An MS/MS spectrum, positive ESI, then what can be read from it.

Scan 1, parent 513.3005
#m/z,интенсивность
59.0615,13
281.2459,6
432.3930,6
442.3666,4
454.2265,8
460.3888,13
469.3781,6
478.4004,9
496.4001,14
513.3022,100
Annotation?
Neutral losses: C3H9N to 454.2265. tR 1.3 min.

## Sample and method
Source: Homo sapiens
Run details: material: plasma; method: reversed-phase LC-MS QTOF positive mode; neuropathy: no neuropathy; clinical group: Pre-diabetic
Study: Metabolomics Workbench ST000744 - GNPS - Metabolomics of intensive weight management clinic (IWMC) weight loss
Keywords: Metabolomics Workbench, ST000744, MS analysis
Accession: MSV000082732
